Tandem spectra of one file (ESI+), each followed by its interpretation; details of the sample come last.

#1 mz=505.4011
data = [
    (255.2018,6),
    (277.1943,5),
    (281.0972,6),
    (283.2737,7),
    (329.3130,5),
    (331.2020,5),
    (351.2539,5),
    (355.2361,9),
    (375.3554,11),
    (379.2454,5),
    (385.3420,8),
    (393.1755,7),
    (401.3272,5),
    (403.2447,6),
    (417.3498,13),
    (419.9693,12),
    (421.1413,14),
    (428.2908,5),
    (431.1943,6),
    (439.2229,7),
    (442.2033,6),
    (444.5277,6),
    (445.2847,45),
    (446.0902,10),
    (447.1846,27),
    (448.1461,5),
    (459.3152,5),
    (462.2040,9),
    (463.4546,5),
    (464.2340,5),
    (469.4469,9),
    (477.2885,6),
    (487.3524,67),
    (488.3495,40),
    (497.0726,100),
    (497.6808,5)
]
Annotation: Best ion formula, uncertain: C30H53N2O4+. This scan alone may not settle the call. Retention time: 21.1 min.

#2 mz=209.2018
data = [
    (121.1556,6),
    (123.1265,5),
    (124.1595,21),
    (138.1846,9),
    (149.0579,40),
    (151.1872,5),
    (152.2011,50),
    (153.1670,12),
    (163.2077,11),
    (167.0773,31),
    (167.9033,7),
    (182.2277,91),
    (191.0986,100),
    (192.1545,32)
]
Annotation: The ion is C13H25N2+. This scan alone may not settle the call. Retention time: 21.6 min.

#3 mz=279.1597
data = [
    (149.0238,100,"C8H5O3+"),
    (279.1574,20,"precursor")
]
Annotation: Tentatively Dibutyl phthalate, CCCCOC(=O)c1ccccc1C(=O)OCCCC or a related isomer (C16H22O4, [M+H]+). Likely class: Benzene and substituted derivatives. (p = 0.51). Retention time: 20.9 min.
Candidates for C16H22O4 [M+H]+, with the chance of each: Dibutyl phthalate, CCCCOC(=O)c1ccccc1C(=O)OCCCC: 51%; Diisobutyl phthalate, CC(C)COC(=O)c1ccccc1C(=O)OCC(C)C: 7%; MEHP, CCCCC(CC)COC(=O)c1ccccc1C(=O)O: 5%; something else: 37%

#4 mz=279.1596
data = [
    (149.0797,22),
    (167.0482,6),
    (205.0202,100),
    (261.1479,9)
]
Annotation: The ion is C16H23O4+. This scan alone may not settle the call. Much of the strong signal is not assigned to this ion. Retention time: 21.7 min.

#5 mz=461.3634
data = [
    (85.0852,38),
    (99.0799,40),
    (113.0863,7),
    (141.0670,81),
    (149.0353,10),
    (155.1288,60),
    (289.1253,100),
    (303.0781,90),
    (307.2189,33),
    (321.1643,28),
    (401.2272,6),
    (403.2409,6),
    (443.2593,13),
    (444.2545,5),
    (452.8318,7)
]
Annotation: The ion is C29H49O4+. This scan alone may not settle the call. Much of the strong signal is not assigned to this ion. Retention time: 21.2 min.

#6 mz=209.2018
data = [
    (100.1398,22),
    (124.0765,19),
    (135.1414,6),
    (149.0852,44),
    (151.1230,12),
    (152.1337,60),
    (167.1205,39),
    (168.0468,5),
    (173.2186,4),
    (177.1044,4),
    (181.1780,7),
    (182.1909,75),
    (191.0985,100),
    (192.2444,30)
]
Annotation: The ion is C13H25N2+. This scan alone may not settle the call. Retention time: 21.3 min.

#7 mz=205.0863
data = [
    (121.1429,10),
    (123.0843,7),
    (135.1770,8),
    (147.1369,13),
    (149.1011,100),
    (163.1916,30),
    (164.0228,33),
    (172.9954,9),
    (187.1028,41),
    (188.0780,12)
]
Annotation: Best ion formula, uncertain: C12H13O3+. This scan alone may not settle the call. Much of the strong signal is not assigned to this ion. Retention time: 21.5 min.

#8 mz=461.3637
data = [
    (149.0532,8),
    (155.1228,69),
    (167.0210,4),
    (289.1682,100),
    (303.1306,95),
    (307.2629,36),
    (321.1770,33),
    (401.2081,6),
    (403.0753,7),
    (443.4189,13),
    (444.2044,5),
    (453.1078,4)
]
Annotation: Best ion formula, uncertain: C29H49O4+. This scan alone may not settle the call. Much of the strong signal is not assigned to this ion. Retention time: 21.6 min.

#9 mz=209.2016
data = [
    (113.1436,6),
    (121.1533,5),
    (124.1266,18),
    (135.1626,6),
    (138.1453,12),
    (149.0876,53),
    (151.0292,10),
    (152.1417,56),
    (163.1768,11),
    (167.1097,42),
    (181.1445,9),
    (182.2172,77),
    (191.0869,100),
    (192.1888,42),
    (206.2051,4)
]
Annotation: The ion is C13H25N2+. This scan alone may not settle the call. Retention time: 21.0 min.

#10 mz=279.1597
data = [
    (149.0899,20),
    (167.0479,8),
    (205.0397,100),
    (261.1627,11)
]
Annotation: The ion is C16H23O4+. This scan alone may not settle the call. Much of the strong signal is not assigned to this ion. Retention time: 21.3 min.

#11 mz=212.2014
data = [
    (124.1328,11),
    (126.1383,8),
    (128.1670,6),
    (141.1628,100,"C10H21+"),
    (142.1471,5),
    (148.1720,7),
    (152.1203,64),
    (155.2001,11),
    (166.1696,10),
    (176.0789,4),
    (184.1601,9),
    (193.1832,10),
    (194.1478,60),
    (195.2032,28)
]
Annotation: Best ion formula, uncertain: C13H26NO+. (p = 0.54). Retention time: 21.4 min.

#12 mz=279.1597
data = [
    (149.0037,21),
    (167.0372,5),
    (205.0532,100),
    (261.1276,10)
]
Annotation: The ion is C16H23O4+. This scan alone may not settle the call. Much of the strong signal is not assigned to this ion. Retention time: 20.9 min.

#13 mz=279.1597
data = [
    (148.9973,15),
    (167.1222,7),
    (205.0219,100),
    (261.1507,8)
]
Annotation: The ion is C16H23O4+. This scan alone may not settle the call. Much of the strong signal is not assigned to this ion. Retention time: 21.5 min.

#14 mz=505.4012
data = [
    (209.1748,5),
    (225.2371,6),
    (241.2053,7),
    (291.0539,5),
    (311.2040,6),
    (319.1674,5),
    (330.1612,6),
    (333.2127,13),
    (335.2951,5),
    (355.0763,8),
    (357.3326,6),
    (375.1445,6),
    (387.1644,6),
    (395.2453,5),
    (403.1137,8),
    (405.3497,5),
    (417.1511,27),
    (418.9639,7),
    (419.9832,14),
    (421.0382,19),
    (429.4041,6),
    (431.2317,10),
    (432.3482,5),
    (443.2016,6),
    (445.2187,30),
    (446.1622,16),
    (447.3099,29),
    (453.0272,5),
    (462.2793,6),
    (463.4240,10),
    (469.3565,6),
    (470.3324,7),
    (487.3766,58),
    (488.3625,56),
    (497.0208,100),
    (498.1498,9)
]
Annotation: Best ion formula, uncertain: C30H53N2O4+. This scan alone may not settle the call. Retention time: 21.3 min.

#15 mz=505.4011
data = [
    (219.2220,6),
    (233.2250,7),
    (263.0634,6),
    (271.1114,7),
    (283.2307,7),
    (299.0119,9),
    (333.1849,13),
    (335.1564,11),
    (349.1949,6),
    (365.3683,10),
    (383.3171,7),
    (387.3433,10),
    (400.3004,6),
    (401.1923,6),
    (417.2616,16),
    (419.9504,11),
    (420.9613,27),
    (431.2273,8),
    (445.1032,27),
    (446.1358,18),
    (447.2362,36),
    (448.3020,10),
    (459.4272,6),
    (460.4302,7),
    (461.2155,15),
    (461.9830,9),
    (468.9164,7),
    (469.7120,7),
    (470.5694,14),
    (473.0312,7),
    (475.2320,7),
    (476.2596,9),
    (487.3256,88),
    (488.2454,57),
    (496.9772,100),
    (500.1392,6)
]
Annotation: Best ion formula, uncertain: C30H53N2O4+. This scan alone may not settle the call. Retention time: 21.5 min.

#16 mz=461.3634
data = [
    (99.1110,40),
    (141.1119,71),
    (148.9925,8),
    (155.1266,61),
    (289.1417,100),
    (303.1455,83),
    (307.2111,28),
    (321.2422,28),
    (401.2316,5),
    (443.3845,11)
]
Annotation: The ion is C29H49O4+. This scan alone may not settle the call. Much of the strong signal is not assigned to this ion. Retention time: 21.0 min.

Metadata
Mass spectrometer: LTQ Velos ETD
Run type: blank
Method: lipidomics LC-MS/MS positive mode
Project: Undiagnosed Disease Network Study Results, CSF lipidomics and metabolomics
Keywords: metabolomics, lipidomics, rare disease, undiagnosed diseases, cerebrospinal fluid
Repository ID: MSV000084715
